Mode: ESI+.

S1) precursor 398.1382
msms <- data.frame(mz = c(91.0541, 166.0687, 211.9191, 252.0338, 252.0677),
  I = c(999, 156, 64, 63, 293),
  annotation = c("C7H7+", "C9H12NS+", NA, NA, "C12H14NO3S+ (loss of C5H10N2O3)"))
-> [M+H]+ of C17H23N3O6S; a weak lead is S-Benzylglutathione, NC(CCC(=O)NC(CSCc1ccccc1)C(=O)NCC(=O)O)C(=O)O or something close to it. Class: Carboxylic acids and derivatives. (p = 0.55). It comes off at 2.6 min.
Ranked candidates for C17H23N3O6S [M+H]+: 0.55 S-Benzylglutathione, NC(CCC(=O)NC(CSCc1ccccc1)C(=O)NCC(=O)O)C(=O)O; 0.04 NC(CCC(=O)N(CC(=O)O)C(=O)C(N)CSCc1ccccc1)C(=O)O; 0.41 something else

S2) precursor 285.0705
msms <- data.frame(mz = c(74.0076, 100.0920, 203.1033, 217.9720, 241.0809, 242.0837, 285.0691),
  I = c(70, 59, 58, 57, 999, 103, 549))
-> Neutral losses: CO2 to 241.0809. Tentative formulas, best first: C14H18ClO2S+ 0.12. It comes off at 4.4 min.

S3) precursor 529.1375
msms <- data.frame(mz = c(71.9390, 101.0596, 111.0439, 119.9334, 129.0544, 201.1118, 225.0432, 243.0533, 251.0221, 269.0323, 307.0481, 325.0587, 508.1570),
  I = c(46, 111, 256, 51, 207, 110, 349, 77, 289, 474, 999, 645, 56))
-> Low-mass fragments fit 129.0544 C6H9O3+, 111.0439 C6H7O2+, 101.0596 C5H9O2+. It comes off at 5.0 min.

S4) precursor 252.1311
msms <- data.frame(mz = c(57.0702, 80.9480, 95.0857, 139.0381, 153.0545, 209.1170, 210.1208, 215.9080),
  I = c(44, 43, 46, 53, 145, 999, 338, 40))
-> Ion formula C14H19O4+; adduct and structure open. What was isolated is the M+1 isotope of that ion. (p = 0.95). It comes off at 5.2 min.

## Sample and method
Species: Homo sapiens
Instrument: Q Exactive
This injection: clinical group: sleep deprivation; method: C18 positive mode Q Exactive; extract: methanol-water (4:1); time: Visit2; sampling clock time: 23:15; material: blood plasma
Data set: ONR Primary - Human-Plasma
